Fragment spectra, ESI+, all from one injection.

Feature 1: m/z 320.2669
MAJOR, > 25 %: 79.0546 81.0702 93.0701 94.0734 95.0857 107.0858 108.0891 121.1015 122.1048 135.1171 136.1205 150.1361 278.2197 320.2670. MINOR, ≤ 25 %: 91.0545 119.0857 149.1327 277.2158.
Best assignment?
The ion is C21H35O2+. The selected precursor is its M+1 isotope peak. Eluted at 13.5 min.

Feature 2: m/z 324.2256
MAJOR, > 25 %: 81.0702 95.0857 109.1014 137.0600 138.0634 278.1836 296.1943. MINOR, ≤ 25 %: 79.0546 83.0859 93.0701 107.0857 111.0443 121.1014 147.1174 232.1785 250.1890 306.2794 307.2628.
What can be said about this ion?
Losses from the precursor: C2H4 to 296.1943, C2H6O to 278.1836. Fragments with one fitting formula: 121.1014 C9H13+, 111.0443 C6H7O2+, 109.1014 C8H13+, 107.0857 C8H11+, 95.0857 C7H11+, 93.0701 C7H9+, 83.0859 C6H11+, 81.0702 C6H9+, 79.0546 C6H7+. Eluted at 13.3 min.

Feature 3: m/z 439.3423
MAJOR, > 25 %: 115.1120 [C7H15O+]. MINOR, ≤ 25 %: 81.0702 [C6H9+] 85.0650 [C5H9O+] 87.0807 [C5H11O+] 95.0857 [C7H11+] 105.0702 [C8H9+] 107.0857 [C8H11+] 109.1013 [C8H13+] 119.0858 [C9H11+] 121.1014 [C9H13+] 135.1169 [C10H15+] 147.1171 [C11H15+] 165.1276 [C11H17O+] 183.1383 [C11H19O2+] 211.1697 [C13H23O2+] 257.2116 [C15H29O3+] 347.2589 393.3006 [C24H41O4+ (C2H6O lost)].
What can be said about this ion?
Best ion formula, uncertain: C26H47O5+. Eluted at 13.8 min.

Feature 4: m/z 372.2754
MAJOR, > 25 %: 137.0600 [C8H9O2+] 277.1799 [C17H25O3+ (C3H13NO2 lost)] 295.1903 [C17H27O4+ (C3H11NO lost)]. MINOR, ≤ 25 %: 81.0702 [C6H9+] 93.0700 [C7H9+] 95.0859 [C7H11+] 109.0649 [C7H9O+] 111.0444 [C6H7O2+] 135.1169 [C10H15+] 147.1171 [C11H15+] 149.0125 161.0960 [C11H13O+] 175.1123 [C12H15O+] 196.1120 [C14H14N+] 203.1801 [C15H23+] 231.1751 249.1848 323.2222 [C19H31O4+ (CH7NO lost)].
Identity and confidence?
Best ion formula, uncertain: C20H38NO5+. Eluted at 13.0 min.

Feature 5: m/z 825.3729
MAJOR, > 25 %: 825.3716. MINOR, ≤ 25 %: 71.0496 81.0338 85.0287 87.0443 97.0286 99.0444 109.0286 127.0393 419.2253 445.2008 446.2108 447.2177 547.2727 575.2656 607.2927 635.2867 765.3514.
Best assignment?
Losses from the precursor: C2H4O2 to 765.3514. Fragments with one fitting formula: 127.0393 C6H7O3+, 109.0286 C6H5O2+, 99.0444 C5H7O2+, 97.0286 C5H5O2+, 87.0443 C4H7O2+, 85.0287 C4H5O2+, 81.0338 C5H5O+, 71.0496 C4H7O+. Eluted at 12.9 min.

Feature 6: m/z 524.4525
MAJOR, > 25 %: 89.0600 133.0864. MINOR, ≤ 25 %: 71.0861 [C5H11+] 83.0859 [C6H11+] 85.1016 [C6H13+] 97.1017 177.1126 283.1751 [C12H27O7+] 313.3102 357.3381 371.8441 447.3483 481.0234 507.4264 [C28H59O7+ (NH3 lost)].
Identity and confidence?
Tentatively CCCCCCCCCCCCCCCCOCCOCCOCCOCCOCCOCCO or a related isomer (C28H58O7, [M+NH4]+). Likely class: Organooxygen compounds. Eluted at 15.1 min.
Ranked candidates for C28H58O7 [M+NH4]+: CCCCCCCCCCCCCCCCOCCOCCOCCOCCOCCOCCO 0.55; not listed 0.45

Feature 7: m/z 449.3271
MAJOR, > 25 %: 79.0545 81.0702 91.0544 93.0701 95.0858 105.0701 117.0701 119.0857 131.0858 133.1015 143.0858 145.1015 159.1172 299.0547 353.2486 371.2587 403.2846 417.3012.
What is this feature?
Losses from the precursor: CH4O to 417.3012, C2H6O to 403.2846. Candidate ion formulas, none certain: C27H45O5+ 0.87. Assuming C27H45O5+: fragments: 417.3012 C26H41O4+, 403.2846 C25H39O4+, 371.2587 C24H35O3+, 353.2486 C24H33O2+, 159.1172 C12H15+, 145.1015 C11H13+, 143.0858 C11H11+, 133.1015 C10H13+, 131.0858 C10H11+, 119.0857 C9H11+, 117.0701 C9H9+, 105.0701 C8H9+, 95.0858 C7H11+, 93.0701 C7H9+, 91.0544 C7H7+, 81.0702 C6H9+, 79.0545 C6H7+. Eluted at 14.1 min.

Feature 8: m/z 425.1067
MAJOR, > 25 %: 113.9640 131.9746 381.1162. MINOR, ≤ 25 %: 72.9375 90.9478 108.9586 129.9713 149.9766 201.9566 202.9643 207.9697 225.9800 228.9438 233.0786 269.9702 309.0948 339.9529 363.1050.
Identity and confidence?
Likely iron adduct ion: FeC17H27N3O4S+. Eluted at 15.6 min.

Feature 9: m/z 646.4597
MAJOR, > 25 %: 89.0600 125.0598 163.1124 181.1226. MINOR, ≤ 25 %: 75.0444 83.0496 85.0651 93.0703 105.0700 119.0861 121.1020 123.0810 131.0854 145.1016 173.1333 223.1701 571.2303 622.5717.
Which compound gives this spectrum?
Fragments with one fitting formula: 173.1333 C13H17+, 163.1124 C11H15O+, 145.1016 C11H13+, 131.0854 C10H11+, 125.0598 C7H9O2+, 123.0810 C8H11O+, 121.1020 C9H13+, 119.0861 C9H11+, 105.0700 C8H9+, 93.0703 C7H9+, 89.0600 C4H9O2+, 85.0651 C5H9O+, 83.0496 C5H7O+, 75.0444 C3H7O2+. Often a marker: 89.0600 (polyethylene glycol unit); isomers are possible. Candidate ion formulas, none certain: C38H65NO5P+ 0.21. Eluted at 14.7 min.

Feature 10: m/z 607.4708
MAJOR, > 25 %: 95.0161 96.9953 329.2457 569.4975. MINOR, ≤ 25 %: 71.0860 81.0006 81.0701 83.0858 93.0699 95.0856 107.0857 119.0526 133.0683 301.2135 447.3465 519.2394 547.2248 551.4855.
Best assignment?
Fragments with one fitting formula: 107.0857 C8H11+, 95.0856 C7H11+, 93.0699 C7H9+, 83.0858 C6H11+, 81.0701 C6H9+, 71.0860 C5H11+. Eluted at 13.6 min.

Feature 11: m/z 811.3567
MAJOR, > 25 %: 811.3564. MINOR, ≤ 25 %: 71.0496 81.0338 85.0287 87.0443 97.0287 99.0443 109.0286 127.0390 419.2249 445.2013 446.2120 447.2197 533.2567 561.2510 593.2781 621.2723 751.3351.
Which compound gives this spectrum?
Losses from the precursor: C2H4O2 to 751.3351. Fragments with one fitting formula: 127.0390 C6H7O3+, 109.0286 C6H5O2+, 99.0443 C5H7O2+, 97.0287 C5H5O2+, 87.0443 C4H7O2+, 85.0287 C4H5O2+, 81.0338 C5H5O+, 71.0496 C4H7O+. Eluted at 12.7 min.

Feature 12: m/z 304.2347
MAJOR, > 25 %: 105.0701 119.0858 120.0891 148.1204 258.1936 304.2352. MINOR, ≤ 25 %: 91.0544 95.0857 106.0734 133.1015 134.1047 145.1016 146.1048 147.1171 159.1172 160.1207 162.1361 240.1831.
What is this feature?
Losses from the precursor: C2H6O to 258.1936. Fragments with one fitting formula: 95.0857 C7H11+, 91.0544 C7H7+. Often a marker: 91.0544 (benzyl or tropylium); isomers are possible. Eluted at 13.4 min.

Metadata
Source given for the study: Solanum lycopersicum
Mass spectrometer: Q Exactive
Run details: material: soil; method: Scherzo column, positive ESI, Q Exactive; extract: methanol-water (1:1)
Title: Tomato Endophyte Positive Mode
Tags: Tomato, Endophyte
